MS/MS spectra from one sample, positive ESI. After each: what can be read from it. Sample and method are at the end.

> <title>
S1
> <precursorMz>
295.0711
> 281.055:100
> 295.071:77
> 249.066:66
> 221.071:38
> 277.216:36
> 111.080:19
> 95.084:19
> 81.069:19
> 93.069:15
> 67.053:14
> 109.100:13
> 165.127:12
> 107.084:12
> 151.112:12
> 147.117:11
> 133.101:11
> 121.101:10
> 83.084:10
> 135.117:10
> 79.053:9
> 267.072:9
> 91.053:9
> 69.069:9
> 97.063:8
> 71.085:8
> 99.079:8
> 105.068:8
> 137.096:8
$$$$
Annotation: Neutral losses: CH2O2 to 249.066, C2H2O3 to 221.071. Fragments with one fitting formula: 151.112 C10H15O+, 137.096 C9H13O+, 111.080 C7H11O+. Formula candidates: C16H11N2O4+, score 0.45. RT = 264 s

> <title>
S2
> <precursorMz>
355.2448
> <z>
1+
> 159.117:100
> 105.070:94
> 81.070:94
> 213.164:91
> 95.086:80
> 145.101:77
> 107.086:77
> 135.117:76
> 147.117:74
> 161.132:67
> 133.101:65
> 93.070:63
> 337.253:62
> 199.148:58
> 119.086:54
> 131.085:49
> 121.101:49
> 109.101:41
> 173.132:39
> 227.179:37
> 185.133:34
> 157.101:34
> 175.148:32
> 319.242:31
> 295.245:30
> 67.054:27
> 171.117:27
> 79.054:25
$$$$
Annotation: Fragments with one fitting formula: 173.132 C13H17+, 171.117 C13H15+, 161.132 C12H17+, 159.117 C12H15+, 157.101 C12H13+, 145.101 C11H13+, 131.085 C10H11+, 119.086 C9H11+, 109.101 C8H13+, 107.086 C8H11+, 105.070 C8H9+, 95.086 C7H11+, 93.070 C7H9+, 81.070 C6H9+, 79.054 C6H7+, 67.054 C5H7+. RT = 264 s

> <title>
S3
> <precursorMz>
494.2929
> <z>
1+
> 396.326:100 <C27H42NO+>
> 494.293:81 <C27H44NO5S+ precursor>
> 414.336:45 <C27H44NO2+>
> 253.195:23 <C19H25+>
> 378.315:15
> 157.101:13 <C12H13+>
> 70.065:11 <C4H8N+>
> 147.117:7
> 109.101:7 <C8H13+>
> 114.091:6 <C6H12NO+>
> 133.101:5
> 126.128:5 <C8H16N+>
> 121.101:4
> 159.117:4
> 81.070:3
$$$$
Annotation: Likely formula C27H43NO5S ([M+H]+, ion C27H44NO5S+). RT = 264 s.
Structure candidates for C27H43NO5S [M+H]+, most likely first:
CC1CCC2(NC1)OC1CC3C4CC=C5CC(OS(=O)(=O)O)CCC5(C)C4CCC3(C)C1C2C (in silico) (0.14)
other (0.86)

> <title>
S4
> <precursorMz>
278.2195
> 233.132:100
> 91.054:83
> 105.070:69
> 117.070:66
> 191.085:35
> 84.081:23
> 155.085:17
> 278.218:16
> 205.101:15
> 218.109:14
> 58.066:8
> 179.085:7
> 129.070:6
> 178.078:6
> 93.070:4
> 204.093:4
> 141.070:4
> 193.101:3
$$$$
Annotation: Fragments with one fitting formula: 84.081 C5H10N+, 58.066 C3H8N+. Commonly read as 84.081 (lysine or pipecolate immonium), though other structures fit. RT = 267 s

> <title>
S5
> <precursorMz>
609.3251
> 166.086:100 <C9H12NO2+>
> 168.102:67 <C9H14NO2+>
> 148.076:41 <C9H10NO+>
> 293.186:38 <C16H25N2O3+>
> 291.170:21 <C16H23N2O3+>
> 150.091:21 <C9H12NO+>
> 273.159:12 <C16H21N2O2+>
> 275.175:10 <C16H23N2O2+>
> 108.081:8 <C7H10N+>
> 167.090:4
> 343.165:4
> 126.092:3
> 292.176:3
> 233.166:3
$$$$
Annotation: Likely formula C33H44N4O7 ([M+H]+, ion C33H45N4O7+). RT = 271 s.
Structure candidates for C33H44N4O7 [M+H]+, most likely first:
CCC1=C(C)C(Cc2[nH]c(Cc3[nH]c(CC4NC(=O)C(C)=C4CCO)c(C)c3CCC(=O)O)c(CCC(=O)O)c2C)NC1=O (0.10)
other (0.90)

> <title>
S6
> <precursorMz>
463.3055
> 271.206:100 <C19H27O+>
> 253.195:50 <C19H25+>
> 463.303:19 <C27H43O6+ precursor>
> 289.216:10 <C19H29O2+>
> 171.117:6 <C13H15+>
> 147.117:5
> 185.132:4
> 99.044:4
> 211.148:4
> 133.101:3
> 127.039:3
> 107.086:3
> 145.101:3
$$$$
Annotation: Likely formula C27H42O6 ([M+H]+, ion C27H43O6+). RT = 273 s

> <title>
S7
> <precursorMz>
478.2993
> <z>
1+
> 380.331:100 <C27H42N+>
> 478.298:50 <C27H44NO4S+ precursor>
> 398.342:38 <C27H44NO+>
$$$$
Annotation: Tentative composition C27H44NO4S+. RT = 276 s

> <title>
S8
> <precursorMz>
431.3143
> 431.316:100 <C27H43O4+ precursor>
> 119.086:96 <C9H11+>
> 117.070:35 <C9H9+>
> 135.080:21 <C9H11O+>
> 413.305:19 <C27H41O3+>
> 121.101:15
> 109.101:14 <C8H13+>
> 95.086:14 <C7H11+>
> 107.085:14 <C8H11+>
> 213.164:14 <C16H21+>
> 135.117:14
> 395.295:13 <C27H39O2+>
> 81.070:12 <C6H9+>
> 271.206:11 <C19H27O+>
> 145.102:10 <C11H13+>
> 93.070:9 <C7H9+>
> 105.070:9 <C8H9+>
> 269.190:9 <C19H25O+>
> 131.085:9 <C10H11+>
> 157.100:8 <C12H13+>
> 85.065:8 <C5H9O+>
> 159.117:8 <C12H15+>
> 171.116:7 <C13H15+>
> 147.117:7
> 253.194:7 <C19H25+>
> 125.096:7 <C8H13O+>
> 133.101:7
> 255.209:7
$$$$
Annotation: Tentative composition C27H43O4+. This scan alone may not settle the call. RT = 276 s

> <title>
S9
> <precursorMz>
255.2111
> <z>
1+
> 255.211:100 <C19H27+ precursor>
> 227.071:26
> 173.131:14
> 159.117:12 <C12H15+>
> 145.101:9 <C11H13+>
> 95.086:9 <C7H11+>
> 81.070:8 <C6H9+>
> 147.117:8
> 199.147:7 <C15H19+>
> 161.132:7 <C12H17+>
> 185.133:7 <C14H17+>
> 109.101:7 <C8H13+>
> 241.075:7
> 107.086:6 <C8H11+>
> 93.070:5 <C7H9+>
> 121.101:5
> 131.086:5 <C10H11+>
> 119.085:4 <C9H11+>
> 237.163:4
> 91.054:4 <C7H7+>
> 105.069:4 <C8H9+>
> 171.116:3 <C13H15+>
> 175.148:3 <C13H19+>
> 83.086:3 <C6H11+>
> 69.070:3 <C5H9+>
> 133.101:3
> 135.117:3
> 86.015:2
$$$$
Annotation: The ion is C19H27+. RT = 277 s

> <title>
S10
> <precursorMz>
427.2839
> 409.329:100
> 409.273:85 <C27H37O3+>
> 136.112:62
> 95.086:45 <C7H11+>
> 251.179:44 <C19H23+>
> 391.263:44 <C27H35O2+>
> 195.102:40 <C11H15O3+>
> 269.190:38 <C19H25O+>
> 107.085:37 <C8H11+>
> 147.117:35
> 121.065:34 <C8H9O+>
> 159.117:33 <C12H15+>
> 187.148:32 <C14H19+>
> 121.101:30
> 109.101:30 <C8H13+>
> 256.214:30
> 134.096:29
> 81.070:28 <C6H9+>
> 213.164:28 <C16H21+>
> 145.101:26 <C11H13+>
> 93.070:26 <C7H9+>
> 133.101:25
> 137.116:25
> 211.148:24 <C16H19+>
> 131.085:24 <C10H11+>
> 287.201:23 <C19H27O2+>
> 119.085:21 <C9H11+>
> 161.133:20 <C12H17+>
$$$$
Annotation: Tentative composition C27H39O4+. RT = 278 s.
Structure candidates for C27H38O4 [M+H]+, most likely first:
1-hydroxy-25,27-didehydrovitamin D3 26,23-lactone, C=C1CC(CC(C)C2CCC3C(=CC=C4CC(O)CC(O)C4=C)CCCC32C)OC1=O (0.10)
other (0.90)

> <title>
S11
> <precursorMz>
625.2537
> 351.086:100 <C20H15O6+>
> 121.065:72 <C8H9O+>
> 308.068:59 <C18H12O5+•>
> 325.107:55 <C19H17O5+>
> 175.039:26 <C10H7O3+>
> 149.060:23 <C9H9O2+>
> 201.054:19 <C12H9O3+>
> 307.096:18 <C19H15O4+>
> 177.054:17 <C10H9O3+>
> 488.169:17 <C28H26NO7+>
> 137.060:16 <C8H9O2+>
> 136.076:14 <C8H10NO+>
> 164.070:14 <C9H10NO2+>
> 293.081:14 <C18H13O4+>
> 133.028:13 <C8H5O2+>
> 265.086:12 <C17H13O3+>
> 161.060:9 <C10H9O2+>
> 150.068:8
> 462.188:8
> 187.039:6 <C11H7O3+>
> 323.089:6
> 165.055:5 <C9H9O3+>
> 138.091:5 <C8H12NO+>
> 93.070:5 <C7H9+>
> 91.055:4 <C7H7+>
> 119.049:4 <C8H7O+>
> 292.072:4
> 164.083:4
$$$$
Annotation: Likely Grossamide or its isomer, COc1cc(C2Oc3c(OC)cc(C=CC(=O)NCCc4ccc(O)cc4)cc3C2C(=O)NCCc2ccc(O)cc2)ccc1O or a close isomer (C36H36N2O8, [M+H]+). Likely class: 2-arylbenzofuran flavonoids. RT = 281 s.
Structure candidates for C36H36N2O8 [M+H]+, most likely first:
Grossamide or its isomer, COc1cc(C2Oc3c(OC)cc(C=CC(=O)NCCc4ccc(O)cc4)cc3C2C(=O)NCCc2ccc(O)cc2)ccc1O (0.36)
COc1cc(C=C(C(=O)NCCc2ccc(O)cc2)C(=Cc2ccc(O)c(OC)c2)C(=O)NCCc2ccc(O)cc2)ccc1O (0.05)
COc1cc(O)cc(C2Oc3c(OC)cc(C=CC(=O)NCCc4ccc(O)cc4)cc3C2C(=O)NCCc2ccc(O)cc2)c1 (0.03)
other (0.56)

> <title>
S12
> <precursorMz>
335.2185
> 335.219:100 <C18H32NaO4+ precursor>
> 95.085:11 <C7H11+>
> 317.211:10
> 121.101:8
> 293.082:8
> 109.101:7 <C8H13+>
> 81.070:6 <C6H9+>
> 133.101:6
> 107.086:5 <C8H11+>
> 93.070:4 <C7H9+>
> 213.163:4 <C16H21+>
> 98.984:4
> 275.716:4
> 83.086:3 <C6H11+>
> 97.101:3 <C7H13+>
> 110.002:3
> 97.065:3 <C6H9O+>
> 55.004:3
$$$$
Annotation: Tentative composition C18H32NaO4+. This scan alone may not settle the call. RT = 285 s

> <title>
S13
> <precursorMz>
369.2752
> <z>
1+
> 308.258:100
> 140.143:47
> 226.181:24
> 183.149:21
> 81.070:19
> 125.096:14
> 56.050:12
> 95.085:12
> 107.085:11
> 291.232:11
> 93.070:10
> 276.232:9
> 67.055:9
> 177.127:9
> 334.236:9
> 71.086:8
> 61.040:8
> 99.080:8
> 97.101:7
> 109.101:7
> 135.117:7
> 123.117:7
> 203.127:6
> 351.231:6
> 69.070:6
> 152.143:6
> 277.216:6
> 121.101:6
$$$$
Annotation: Formula candidates: C20H37N2O4+, score 0.66. If right, neutral C20H36N2O4, [M+H]+. Assuming C20H37N2O4+: peaks explained: 334.236 C20H32NO3+, 308.258 C19H34NO2+, 291.232 C19H31O2+, 277.216 C18H29O2+, 276.232 C18H30NO+, 226.181 C13H24NO2+, 183.149 C10H19N2O+, 177.127 C12H17O+, 152.143 C10H18N+, 140.143 C9H18N+, 125.096 C8H13O+, 123.117 C9H15+, 109.101 C8H13+, 107.085 C8H11+, 99.080 C6H11O+, 97.101 C7H13+, 95.085 C7H11+, 93.070 C7H9+, 81.070 C6H9+, 71.086 C5H11+, 69.070 C5H9+, 67.055 C5H7+, 56.050 C3H6N+. RT = 288 s

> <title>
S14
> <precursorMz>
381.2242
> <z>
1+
> 381.225:100 <C19H34NaO6+ precursor>
> 317.248:13
> 81.070:8 <C6H9+>
> 159.116:7 <C12H15+>
> 95.085:7 <C7H11+>
> 199.148:7 <C15H19+>
> 109.101:5 <C8H13+>
> 135.117:5
> 253.193:5
> 363.305:5
> 93.070:4 <C7H9+>
> 363.213:4
> 123.117:4 <C9H15+>
> 121.101:4
> 209.114:4 <C10H18NaO3+>
> 145.101:4 <C11H13+>
> 107.086:4 <C8H11+>
> 105.069:4 <C8H9+>
> 161.132:4 <C12H17+>
> 173.133:4 <C13H17+>
> 281.226:4
> 227.180:4
> 69.070:4 <C5H9+>
> 119.085:4 <C9H11+>
> 183.116:3 <C14H15+>
> 187.148:3 <C14H19+>
> 185.133:3 <C14H17+>
> 171.117:3 <C13H15+>
$$$$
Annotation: The ion is C19H34NaO6+. Another ion of the same compound would help confirm this. RT = 289 s

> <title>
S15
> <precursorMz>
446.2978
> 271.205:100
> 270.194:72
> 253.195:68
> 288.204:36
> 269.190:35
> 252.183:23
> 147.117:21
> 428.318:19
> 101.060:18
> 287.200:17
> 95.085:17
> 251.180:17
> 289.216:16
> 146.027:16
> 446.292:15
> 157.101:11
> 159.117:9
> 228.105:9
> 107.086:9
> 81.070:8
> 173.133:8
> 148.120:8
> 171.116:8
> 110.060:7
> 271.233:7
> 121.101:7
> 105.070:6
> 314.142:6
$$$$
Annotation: The ion is C27H41O5+. The selected precursor is its M+1 isotope peak. RT = 291 s

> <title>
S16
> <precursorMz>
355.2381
> 159.117:100 <C12H15+>
> 185.132:77 <C14H17+>
> 124.076:76 <C7H10NO+>
> 98.060:46 <C5H8NO+>
> 112.076:22 <C6H10NO+>
> 86.060:19 <C4H8NO+>
> 270.185:19 <C18H24NO+>
> 355.234:18 <C22H31N2O2+ precursor>
> 157.101:17 <C12H13+>
> 209.129:15 <C11H17N2O2+>
> 295.245:12
> 119.086:10 <C9H11+>
> 145.101:10 <C11H13+>
> 81.070:7 <C6H9+>
> 129.070:7 <C10H9+>
> 98.096:7 <C6H12N+>
> 131.086:6 <C10H11+>
> 147.117:6
> 161.133:6 <C12H17+>
> 143.085:5 <C11H11+>
> 213.164:5 <C16H21+>
> 95.085:5 <C7H11+>
> 133.102:5
> 105.070:5 <C8H9+>
> 138.092:5 <C8H12NO+>
> 107.085:5 <C8H11+>
> 199.148:4 <C15H19+>
> 121.101:4
$$$$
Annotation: Tentative composition C22H31N2O2+. This scan alone may not settle the call. RT = 295 s

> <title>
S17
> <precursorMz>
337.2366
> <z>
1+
> 209.133:100
> 301.216:96 <C20H29O2+>
> 95.086:83 <C7H11+>
> 107.086:76 <C8H11+>
> 163.112:76 <C11H15O+>
> 121.101:59
> 81.070:55 <C6H9+>
> 135.117:50
> 319.239:50
> 227.143:48
> 159.117:43 <C12H15+>
> 93.070:43 <C7H9+>
> 119.085:40 <C9H11+>
> 133.101:37
> 203.143:35 <C14H19O+>
> 109.101:35 <C8H13+>
> 283.206:35 <C20H27O+>
> 177.127:34 <C12H17O+>
> 161.132:31 <C12H17+>
> 221.154:31 <C14H21O2+>
> 97.101:30 <C7H13+>
> 189.127:28 <C13H17O+>
> 145.101:27 <C11H13+>
> 147.117:27
> 185.132:26 <C14H17+>
> 69.070:24 <C5H9+>
> 105.070:24 <C8H9+>
> 173.133:24 <C13H17+>
$$$$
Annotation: Tentative composition C20H33O4+. RT = 298 s

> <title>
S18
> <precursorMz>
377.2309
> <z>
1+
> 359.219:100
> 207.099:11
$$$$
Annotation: Neutral losses: H2O to 359.219. Formula candidates: C20H34NaO5+, score 0.24. RT = 299 s

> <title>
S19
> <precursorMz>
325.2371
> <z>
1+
> 111.080:100 <C7H11O+>
> 95.086:49 <C7H11+>
> 81.070:46 <C6H9+>
> 275.200:42 <C18H27O2+>
> 121.101:40
> 293.209:36
> 107.086:36 <C8H11+>
> 83.086:35 <C6H11+>
> 55.018:34 <C3H3O+>
> 109.101:33 <C8H13+>
> 133.101:28
> 93.070:28 <C7H9+>
> 55.055:28 <C4H7+>
> 149.096:25 <C10H13O+>
> 67.055:24 <C5H7+>
> 119.086:24 <C9H11+>
> 139.112:22 <C9H15O+>
> 125.096:21 <C8H13O+>
> 307.227:21 <C19H31O3+>
> 69.070:19 <C5H9+>
> 97.101:18 <C7H13+>
> 147.117:16
> 153.091:16 <C9H13O2+>
> 163.112:15 <C11H15O+>
> 131.086:15 <C10H11+>
> 135.117:15
> 159.117:14 <C12H15+>
> 79.055:14 <C6H7+>
$$$$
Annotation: Tentatively the lipid FA 18:3;O2 methyl ester (C19H32O4, [M+H]+). RT = 299 s

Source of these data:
Source given for the study: environmental samples
MS platform: Q Exactive
Preparation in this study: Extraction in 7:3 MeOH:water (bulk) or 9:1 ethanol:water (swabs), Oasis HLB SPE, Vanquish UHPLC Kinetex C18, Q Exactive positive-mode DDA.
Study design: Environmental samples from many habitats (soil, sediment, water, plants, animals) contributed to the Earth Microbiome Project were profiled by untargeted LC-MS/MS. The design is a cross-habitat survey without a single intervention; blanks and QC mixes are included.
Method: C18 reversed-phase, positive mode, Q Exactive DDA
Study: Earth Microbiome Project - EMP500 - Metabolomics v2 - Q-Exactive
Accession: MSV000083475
